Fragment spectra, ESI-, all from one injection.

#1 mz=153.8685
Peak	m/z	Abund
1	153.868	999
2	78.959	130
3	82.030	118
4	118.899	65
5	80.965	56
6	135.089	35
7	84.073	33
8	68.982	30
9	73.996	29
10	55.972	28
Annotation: Likely inorganic or metal-containing ion. RT = 1.4 min CE 35.

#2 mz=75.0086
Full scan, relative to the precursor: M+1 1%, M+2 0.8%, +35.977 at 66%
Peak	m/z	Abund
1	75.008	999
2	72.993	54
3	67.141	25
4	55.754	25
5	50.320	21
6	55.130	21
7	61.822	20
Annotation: Composition C2H3O3-; not identified further. A better scan would help confirm this. RT = 1.4 min CE 35.

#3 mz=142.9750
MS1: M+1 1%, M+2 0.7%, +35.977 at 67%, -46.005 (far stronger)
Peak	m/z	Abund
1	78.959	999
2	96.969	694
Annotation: Tentative composition CH4O6P-. RT = 1.4 min CE 35.
Peak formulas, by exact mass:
78.959 O3P-
96.969 H2O4P-

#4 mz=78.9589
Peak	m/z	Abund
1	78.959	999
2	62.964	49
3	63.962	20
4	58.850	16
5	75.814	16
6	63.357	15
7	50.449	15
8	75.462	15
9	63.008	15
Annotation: Composition O3P-; not identified further. Possibly formed in the source. RT = 1.4 min CE 35.

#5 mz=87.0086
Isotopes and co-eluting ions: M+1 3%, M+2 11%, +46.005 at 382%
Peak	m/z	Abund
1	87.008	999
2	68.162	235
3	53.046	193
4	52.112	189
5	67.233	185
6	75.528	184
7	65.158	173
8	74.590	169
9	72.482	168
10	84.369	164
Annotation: Composition C3H3O3-; not identified further. Possibly formed in the source. Much of the strong signal is not assigned to this ion. RT = 1.4 min CE 35.

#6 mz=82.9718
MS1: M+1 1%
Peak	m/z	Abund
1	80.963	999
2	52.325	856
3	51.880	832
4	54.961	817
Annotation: Likely inorganic or metal-containing ion. A better scan would help confirm this. RT = 1.5 min CE 35.

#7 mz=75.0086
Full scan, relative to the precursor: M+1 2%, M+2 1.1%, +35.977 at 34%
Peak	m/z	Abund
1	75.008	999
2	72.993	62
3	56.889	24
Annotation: Composition C2H3O3-; not identified further. A better scan would help confirm this. RT = 1.5 min CE 35.

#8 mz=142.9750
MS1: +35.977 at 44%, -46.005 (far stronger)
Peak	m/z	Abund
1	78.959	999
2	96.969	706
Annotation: Tentative composition CH4O6P-. RT = 1.5 min CE 35.
Peak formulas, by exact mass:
78.959 O3P-
96.969 H2O4P-

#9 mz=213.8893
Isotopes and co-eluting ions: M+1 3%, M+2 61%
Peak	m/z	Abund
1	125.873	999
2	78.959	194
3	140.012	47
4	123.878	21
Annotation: Likely inorganic or metal-containing ion. RT = 1.5 min CE 35.

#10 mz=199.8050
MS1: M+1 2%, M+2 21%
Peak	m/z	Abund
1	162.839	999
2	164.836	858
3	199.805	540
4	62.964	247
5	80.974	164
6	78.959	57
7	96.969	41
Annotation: Likely inorganic or metal-containing ion. RT = 1.5 min CE 35.

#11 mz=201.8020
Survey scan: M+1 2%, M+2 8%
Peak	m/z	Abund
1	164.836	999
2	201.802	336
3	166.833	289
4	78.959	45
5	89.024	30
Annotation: Likely inorganic or metal-containing ion. RT = 1.5 min CE 35.

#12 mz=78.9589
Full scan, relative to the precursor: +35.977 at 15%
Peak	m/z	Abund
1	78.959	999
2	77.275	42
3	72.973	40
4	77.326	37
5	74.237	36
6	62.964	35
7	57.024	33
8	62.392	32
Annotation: Composition O3P-; not identified further. Possibly formed in the source. RT = 1.5 min CE 35.

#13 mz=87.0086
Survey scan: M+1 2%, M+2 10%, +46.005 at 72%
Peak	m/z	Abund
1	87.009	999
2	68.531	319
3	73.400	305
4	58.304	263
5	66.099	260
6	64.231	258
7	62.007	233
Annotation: Tentative composition C3H3O3-. Another ion of the same compound would help confirm this. Much of the strong signal is not assigned to this ion. RT = 1.5 min CE 35.

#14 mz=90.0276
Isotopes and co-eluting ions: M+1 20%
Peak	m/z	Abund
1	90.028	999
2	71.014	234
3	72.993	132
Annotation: Tentative composition C3H5O3-. What was isolated is the M+1 isotope of that ion. RT = 1.5 min CE 35.

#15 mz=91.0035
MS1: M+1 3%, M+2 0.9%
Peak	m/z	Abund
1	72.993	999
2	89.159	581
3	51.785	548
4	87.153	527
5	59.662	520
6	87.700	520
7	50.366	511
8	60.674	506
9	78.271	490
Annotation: Composition C2H3O4-; not identified further. A better scan would help confirm this. Much of the strong signal is not assigned to this ion. RT = 1.5 min CE 35.

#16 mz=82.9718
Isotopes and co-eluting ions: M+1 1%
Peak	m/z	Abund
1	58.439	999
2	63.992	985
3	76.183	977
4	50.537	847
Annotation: Likely inorganic or metal-containing ion. A better scan would help confirm this. RT = 1.5 min CE 35.

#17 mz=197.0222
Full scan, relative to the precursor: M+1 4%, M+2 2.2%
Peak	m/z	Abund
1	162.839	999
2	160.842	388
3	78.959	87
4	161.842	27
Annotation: Likely inorganic or metal-containing ion. RT = 1.5 min CE 35.

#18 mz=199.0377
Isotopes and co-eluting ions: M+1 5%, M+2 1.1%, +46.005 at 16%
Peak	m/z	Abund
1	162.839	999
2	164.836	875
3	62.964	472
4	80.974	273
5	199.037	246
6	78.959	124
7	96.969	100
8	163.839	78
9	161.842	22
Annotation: Ion C5H12O6P-, likely [M-H]- of C5H13O6P; structure open. Much of the strong signal is not assigned to this ion. RT = 1.6 min CE 35.

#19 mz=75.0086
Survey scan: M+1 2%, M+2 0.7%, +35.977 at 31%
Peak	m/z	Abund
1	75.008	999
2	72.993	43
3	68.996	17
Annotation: Composition C2H3O3-; not identified further. A better scan would help confirm this. RT = 1.6 min CE 35.

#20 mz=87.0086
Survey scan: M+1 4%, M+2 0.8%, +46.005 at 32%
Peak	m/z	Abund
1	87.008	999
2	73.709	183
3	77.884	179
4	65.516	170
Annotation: Tentative composition C3H3O3-. Another ion of the same compound would help confirm this. RT = 1.6 min CE 35.

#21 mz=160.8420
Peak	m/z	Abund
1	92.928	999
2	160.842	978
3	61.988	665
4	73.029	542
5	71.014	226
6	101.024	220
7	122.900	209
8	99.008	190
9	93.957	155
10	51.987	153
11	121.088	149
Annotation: Likely inorganic or metal-containing ion. A better scan would help confirm this. The spectrum may be mixed. RT = 1.6 min CE 35.

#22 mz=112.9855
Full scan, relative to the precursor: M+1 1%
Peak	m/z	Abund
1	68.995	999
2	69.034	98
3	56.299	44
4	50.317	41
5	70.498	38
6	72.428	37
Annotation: [M-H]- of C2HF3O2, probably Trifluoroacetic acid, O=C(O)C(F)(F)F. A better scan would help confirm this. RT = 1.6 min CE 35.
Chance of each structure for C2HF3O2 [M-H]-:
Trifluoroacetic acid, O=C(O)C(F)(F)F 76%
not listed 24%
Peak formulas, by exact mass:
68.995 CF3-

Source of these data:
Organism: Homo sapiens
MS platform: Thermo Fusion Tribrid Orbitrap
Sample: material: colon biopsy; clinical group: ulcerative colitis; treatment: before FMT-AID; sample source: Biopsy; factor: Pre-FMT; chromatography: Reversed phase; ACQUITY UPLC CSH C18 (100 x 1 mm, 1.7 um)
Data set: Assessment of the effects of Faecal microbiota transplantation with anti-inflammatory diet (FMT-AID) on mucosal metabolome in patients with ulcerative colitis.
